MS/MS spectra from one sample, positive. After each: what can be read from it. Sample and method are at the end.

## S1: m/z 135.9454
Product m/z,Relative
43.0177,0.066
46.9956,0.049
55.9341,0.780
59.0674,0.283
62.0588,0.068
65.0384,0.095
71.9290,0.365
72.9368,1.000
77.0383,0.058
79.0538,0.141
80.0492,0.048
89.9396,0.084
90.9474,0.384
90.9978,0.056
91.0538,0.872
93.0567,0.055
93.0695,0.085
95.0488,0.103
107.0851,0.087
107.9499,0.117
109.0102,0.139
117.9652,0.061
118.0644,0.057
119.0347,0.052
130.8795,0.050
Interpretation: Likely iron adduct ion: FeCH4O4+. Retention time: 46 s. Collision energy 35.

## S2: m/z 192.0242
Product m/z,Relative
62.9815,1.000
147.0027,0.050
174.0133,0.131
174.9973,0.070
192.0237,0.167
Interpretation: Losses from the precursor: H2O to 174.0133, C5H7NO3 to 62.9815. Retention time: 64 s. Collision energy 35.

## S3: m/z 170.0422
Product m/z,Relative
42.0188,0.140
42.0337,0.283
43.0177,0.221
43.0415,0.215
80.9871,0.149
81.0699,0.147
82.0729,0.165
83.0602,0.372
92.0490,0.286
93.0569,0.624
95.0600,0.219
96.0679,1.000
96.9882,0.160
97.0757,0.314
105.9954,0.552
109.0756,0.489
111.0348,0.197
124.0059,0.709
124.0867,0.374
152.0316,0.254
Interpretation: Composition C5H9NNaO4+; not identified further. This ion alone may not settle the call. Much of the strong signal is not assigned to this ion. Retention time: 65 s. Collision energy 35.

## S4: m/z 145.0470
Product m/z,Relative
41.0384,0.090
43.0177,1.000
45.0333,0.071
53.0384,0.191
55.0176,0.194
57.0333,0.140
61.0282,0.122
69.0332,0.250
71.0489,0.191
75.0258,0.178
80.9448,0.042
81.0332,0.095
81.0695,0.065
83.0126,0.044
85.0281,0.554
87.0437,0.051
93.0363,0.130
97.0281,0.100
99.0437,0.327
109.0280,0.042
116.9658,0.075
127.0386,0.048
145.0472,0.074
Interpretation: No annotation. Retention time: 67 s. Collision energy 35.

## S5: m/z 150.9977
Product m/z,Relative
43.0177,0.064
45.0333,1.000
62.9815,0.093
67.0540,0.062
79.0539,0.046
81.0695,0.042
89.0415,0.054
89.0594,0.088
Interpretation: No annotation. Retention time: 71 s. Collision energy 35.

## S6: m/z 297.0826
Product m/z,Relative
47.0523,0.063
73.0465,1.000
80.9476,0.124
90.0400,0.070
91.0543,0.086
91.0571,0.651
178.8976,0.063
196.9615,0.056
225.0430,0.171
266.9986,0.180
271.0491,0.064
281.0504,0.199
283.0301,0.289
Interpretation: Reads as siloxane background ion. Retention time: 74 s. Collision energy 35.

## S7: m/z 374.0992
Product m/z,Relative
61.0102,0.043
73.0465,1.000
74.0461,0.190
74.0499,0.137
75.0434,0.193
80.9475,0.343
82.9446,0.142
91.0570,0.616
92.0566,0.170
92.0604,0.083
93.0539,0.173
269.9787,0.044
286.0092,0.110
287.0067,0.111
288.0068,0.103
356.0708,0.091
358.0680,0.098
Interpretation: Unknown. Retention time: 76 s. Collision energy 35.

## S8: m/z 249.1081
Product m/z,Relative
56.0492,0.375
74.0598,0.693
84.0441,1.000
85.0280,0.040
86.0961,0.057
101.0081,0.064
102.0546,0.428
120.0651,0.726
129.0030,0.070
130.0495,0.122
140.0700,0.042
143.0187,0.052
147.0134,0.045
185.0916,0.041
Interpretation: [M+H]+ of C9H16N2O6; a weak lead is gamma-glutamylthreonine, CC(O)C(NC(=O)CCC(N)C(=O)O)C(=O)O or something close to it. Retention time: 79 s. Collision energy 35.
Possible structures for C9H16N2O6 [M+H]+ (probability): gamma-glutamylthreonine, CC(O)C(NC(=O)CCC(N)C(=O)O)C(=O)O: 45%; not listed: 55%
Peaks: 56.0492: C3H6N+; 74.0598: C3H8NO+; 84.0441: C4H6NO+; 85.0280: C4H5O2+; 86.0961: C5H12N+; 102.0546: C4H8NO2+; 120.0651: C4H10NO3+; 130.0495: C5H8NO3+; 140.0700: C7H10NO2+; 185.0916: C8H13N2O3+ (CH2O2 + H2O lost)

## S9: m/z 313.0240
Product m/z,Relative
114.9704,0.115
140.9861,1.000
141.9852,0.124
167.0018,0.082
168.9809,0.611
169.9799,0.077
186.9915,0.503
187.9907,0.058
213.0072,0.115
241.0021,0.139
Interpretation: Reads as metal adduct ion. Retention time: 92 s. Collision energy 35.

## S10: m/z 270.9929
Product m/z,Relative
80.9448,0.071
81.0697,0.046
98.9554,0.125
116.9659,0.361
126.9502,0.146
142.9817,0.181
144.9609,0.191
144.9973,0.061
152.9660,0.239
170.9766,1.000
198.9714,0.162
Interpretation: Reads as inorganic or metal-containing ion. Retention time: 94 s. Collision energy 35.

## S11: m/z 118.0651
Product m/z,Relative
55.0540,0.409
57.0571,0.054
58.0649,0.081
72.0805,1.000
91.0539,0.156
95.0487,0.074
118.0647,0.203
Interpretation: Composition C8H8N+; not identified further. May be an in-source fragment. Much of the strong signal is not assigned to this ion. Retention time: 100 s. Collision energy 35.

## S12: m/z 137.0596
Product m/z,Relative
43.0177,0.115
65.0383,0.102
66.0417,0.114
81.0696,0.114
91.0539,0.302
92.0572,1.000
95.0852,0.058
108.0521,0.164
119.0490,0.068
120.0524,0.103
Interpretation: Ion C8H9O2+, likely [M+H]+ of C8H8O2; structure open. Much of the strong signal is not assigned to this ion. The spectrum may be mixed. Retention time: 101 s. Collision energy 35.

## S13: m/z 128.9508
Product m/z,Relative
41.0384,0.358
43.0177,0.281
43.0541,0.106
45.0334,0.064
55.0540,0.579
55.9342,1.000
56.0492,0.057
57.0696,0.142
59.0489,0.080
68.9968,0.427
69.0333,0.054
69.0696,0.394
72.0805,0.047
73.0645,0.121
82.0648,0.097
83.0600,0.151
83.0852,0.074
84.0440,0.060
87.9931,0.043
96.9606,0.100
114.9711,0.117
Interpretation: Tentative composition C2H3Cl2O2+. This spectrum alone may not be enough to confirm it. Much of the strong signal is not assigned to this ion. Retention time: 105 s. Collision energy 35.

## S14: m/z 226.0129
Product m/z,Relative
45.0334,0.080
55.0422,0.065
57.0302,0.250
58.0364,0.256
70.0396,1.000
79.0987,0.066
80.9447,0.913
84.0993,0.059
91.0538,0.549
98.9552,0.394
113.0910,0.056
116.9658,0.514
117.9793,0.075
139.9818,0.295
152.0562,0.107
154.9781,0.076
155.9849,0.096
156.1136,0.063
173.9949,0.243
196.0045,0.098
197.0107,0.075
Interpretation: Unknown. Retention time: 110 s. Collision energy 35.

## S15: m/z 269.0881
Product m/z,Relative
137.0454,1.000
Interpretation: [M+H]+ of C10H12N4O5; probably Inosine, O=c1nc[nH]c2c1ncn2C1OC(CO)C(O)C1O or a near isomer. Retention time: 136 s. Collision energy 35.
Possible structures for C10H12N4O5 [M+H]+ (probability): Inosine, O=c1nc[nH]c2c1ncn2C1OC(CO)C(O)C1O: 37%; Allopurinol riboside, OCC1OC(n2ncc3c(O)ncnc32)C(O)C1O: 9%; not listed: 54%
Peaks: 137.0454: C5H5N4O+

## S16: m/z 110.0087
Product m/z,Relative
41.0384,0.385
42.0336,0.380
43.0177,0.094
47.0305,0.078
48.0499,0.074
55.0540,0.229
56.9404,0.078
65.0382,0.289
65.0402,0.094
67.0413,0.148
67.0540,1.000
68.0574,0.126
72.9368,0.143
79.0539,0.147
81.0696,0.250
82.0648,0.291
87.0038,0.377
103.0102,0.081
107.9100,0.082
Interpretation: Unknown. Retention time: 170 s. Collision energy 35.

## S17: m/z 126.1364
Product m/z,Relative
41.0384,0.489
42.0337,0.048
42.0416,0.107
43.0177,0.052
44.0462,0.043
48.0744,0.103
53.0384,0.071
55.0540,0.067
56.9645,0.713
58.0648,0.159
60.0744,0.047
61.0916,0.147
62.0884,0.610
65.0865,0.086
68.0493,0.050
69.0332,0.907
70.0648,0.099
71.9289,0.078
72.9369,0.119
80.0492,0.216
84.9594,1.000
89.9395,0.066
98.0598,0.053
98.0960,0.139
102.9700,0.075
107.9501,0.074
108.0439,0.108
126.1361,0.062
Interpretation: Unknown. The spectrum may be mixed. Retention time: 174 s. Collision energy 35.

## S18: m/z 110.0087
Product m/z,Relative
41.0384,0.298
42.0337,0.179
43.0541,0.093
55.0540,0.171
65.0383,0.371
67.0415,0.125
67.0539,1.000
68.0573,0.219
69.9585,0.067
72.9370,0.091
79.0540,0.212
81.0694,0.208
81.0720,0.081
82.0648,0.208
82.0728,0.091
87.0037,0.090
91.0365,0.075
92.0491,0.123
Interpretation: Unassigned. Retention time: 199 s. Collision energy 35.

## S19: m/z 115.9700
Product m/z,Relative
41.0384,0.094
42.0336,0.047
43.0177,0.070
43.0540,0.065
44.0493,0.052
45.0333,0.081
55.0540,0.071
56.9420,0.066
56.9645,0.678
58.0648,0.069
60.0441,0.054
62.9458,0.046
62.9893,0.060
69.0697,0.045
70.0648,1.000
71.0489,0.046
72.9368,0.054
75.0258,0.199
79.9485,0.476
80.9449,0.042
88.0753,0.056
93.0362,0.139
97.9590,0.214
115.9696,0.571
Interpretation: Losses from the precursor: H2O to 97.9590, 2 H2O to 79.9485. Retention time: 211 s. Collision energy 35.

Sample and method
Species: Homo sapiens
MS platform: Thermo Orbitrap Fusion Lumos Tribrid
Time: day 28 after CAR T infusion
Method: reversed-phase positive
Treatment: CD19 CAR T cell therapy
Clinical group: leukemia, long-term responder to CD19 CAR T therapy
Material: bone marrow serum
Sample metadata: outcome: Long-term responders
Dataset: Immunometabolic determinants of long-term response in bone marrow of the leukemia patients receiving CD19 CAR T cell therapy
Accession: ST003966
